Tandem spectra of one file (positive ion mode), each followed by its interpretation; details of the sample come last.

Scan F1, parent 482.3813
> 20 %: 123.117 [C9H15+], 192.164, 195.038, 315.241, 381.227, 387.330 [C26H43O2+ (loss of C2H9NO3)], 426.112, 426.131, 429.339 [C28H45O3+ (loss of 2 H2O + NH3)], 447.351 [C28H47O4+ (loss of H2O + NH3)], 465.359 [C28H49O5+ (loss of NH3)]
5–20 %: 196.046, 203.141, 411.331
Identity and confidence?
Best ion formula, uncertain: C28H52NO5+. A better scan would help confirm this. Estimated probability 0.66. It comes off at 51 s.

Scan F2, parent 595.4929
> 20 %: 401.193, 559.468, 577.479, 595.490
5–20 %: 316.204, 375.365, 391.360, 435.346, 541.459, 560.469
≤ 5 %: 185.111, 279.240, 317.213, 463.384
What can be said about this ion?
Composition C36H67O6+; not identified further. A better scan would help confirm this. It comes off at 156 s.

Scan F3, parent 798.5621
> 20 %: 184.072 [C5H15NO4P+], 780.556 [C44H79NO8P+ (loss of H2O)], 798.562 [C44H81NO9P+ precursor]
≤ 5 %: 621.313, 644.299, 738.259
What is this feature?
C44H81NO9P+; most likely C44H80NO9P as [M+H]+. No structure assigned. Estimated probability 0.88. It comes off at 284 s.

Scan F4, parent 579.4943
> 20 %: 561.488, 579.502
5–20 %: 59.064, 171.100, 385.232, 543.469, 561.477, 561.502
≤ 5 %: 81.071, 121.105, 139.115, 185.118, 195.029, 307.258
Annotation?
Best ion formula, uncertain: C36H67O5+. A better scan would help confirm this. It comes off at 179 s.

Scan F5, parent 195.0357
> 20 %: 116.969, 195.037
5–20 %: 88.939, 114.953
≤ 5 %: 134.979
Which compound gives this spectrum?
Reads as inorganic or metal-containing ion. Estimated probability 0.80. It comes off at 77 s.

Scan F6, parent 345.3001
> 20 %: 253.251 [C17H33O+ (loss of C3H8O3)], 327.288 [C20H39O3+ (loss of H2O)]
5–20 %: 57.075, 81.071 [C6H9+], 95.091, 123.114, 195.039, 235.243 [C17H31+], 328.083, 345.296
≤ 5 %: 71.087, 116.968, 281.008
Identity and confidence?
Tentatively the lipid MG 17:0 (C20H40O4, [M+H]+). Estimated probability 0.61. It comes off at 183 s.

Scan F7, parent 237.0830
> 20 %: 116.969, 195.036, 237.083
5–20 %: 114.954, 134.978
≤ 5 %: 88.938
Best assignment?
Likely calcium adduct ion: CaC8H21O3S+. Estimated probability 0.93. It comes off at 188 s.

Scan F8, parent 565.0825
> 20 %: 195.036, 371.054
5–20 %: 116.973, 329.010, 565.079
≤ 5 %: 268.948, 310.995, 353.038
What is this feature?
Candidate ion formulas, none certain: C16H27N2O16P2+ 0.23. It comes off at 217 s.

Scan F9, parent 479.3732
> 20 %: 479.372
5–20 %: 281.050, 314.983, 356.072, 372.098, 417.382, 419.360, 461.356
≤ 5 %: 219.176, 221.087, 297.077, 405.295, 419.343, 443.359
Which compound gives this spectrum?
Best ion formula, uncertain: C29H51O5+. A better scan would help confirm this. It comes off at 264 s.

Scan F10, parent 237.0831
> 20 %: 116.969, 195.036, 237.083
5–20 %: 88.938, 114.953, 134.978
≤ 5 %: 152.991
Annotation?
Likely calcium adduct ion: CaC8H21O3S+. Estimated probability 0.93. It comes off at 201 s.

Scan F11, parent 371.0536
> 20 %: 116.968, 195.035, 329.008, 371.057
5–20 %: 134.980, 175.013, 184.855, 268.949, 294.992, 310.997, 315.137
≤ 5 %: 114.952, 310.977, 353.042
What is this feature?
Reads as metal adduct ion. Estimated probability 0.78. It comes off at 58 s.

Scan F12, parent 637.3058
> 20 %: 581.244 [C29H43O8P2+ (loss of C4H8)], 637.306
5–20 %: 337.025, 525.180 [C25H35O8P2+]
≤ 5 %: 393.087 [C15H23O8P2+], 469.116 [C21H27O8P2+], 635.302
Identity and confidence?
Best ion formula, uncertain: C33H51O8P2+. Another ion of the same compound would help confirm this. Estimated probability 0.72. It comes off at 164 s.

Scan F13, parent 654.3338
> 20 %: 581.245 [C29H43O8P2+ (loss of C4H11N)], 637.305 [C33H51O8P2+ (loss of NH3)], 654.333 [C33H54NO8P2+ precursor]
5–20 %: 525.181 [C25H35O8P2+]
≤ 5 %: 337.024, 469.120
Identity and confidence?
Tentatively CC(C)(C)c1ccc(OP2(=O)OCC3(CO2)COP(=O)(Oc2ccc(C(C)(C)C)cc2C(C)(C)C)OC3)c(C(C)(C)C)c1 (C33H50O8P2, [M+NH4]+). Estimated probability 0.63. It comes off at 165 s.
Structure candidates for C33H50O8P2 [M+NH4]+, most likely first: 0.63 CC(C)(C)c1ccc(OP2(=O)OCC3(CO2)COP(=O)(Oc2ccc(C(C)(C)C)cc2C(C)(C)C)OC3)c(C(C)(C)C)c1; 0.37 other

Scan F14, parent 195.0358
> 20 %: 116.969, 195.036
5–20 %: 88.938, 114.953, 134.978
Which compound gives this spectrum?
Reads as inorganic or metal-containing ion. Estimated probability 0.80. It comes off at 55 s.

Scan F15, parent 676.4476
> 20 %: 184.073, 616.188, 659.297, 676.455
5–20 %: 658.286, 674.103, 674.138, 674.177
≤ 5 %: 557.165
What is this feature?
Best ion formula, uncertain: C35H67NO9P+. A better scan would help confirm this. It comes off at 154 s.

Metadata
Source given for the study: Homo sapiens/Rattus norvegicus
Method: QTOF positive mode
Title: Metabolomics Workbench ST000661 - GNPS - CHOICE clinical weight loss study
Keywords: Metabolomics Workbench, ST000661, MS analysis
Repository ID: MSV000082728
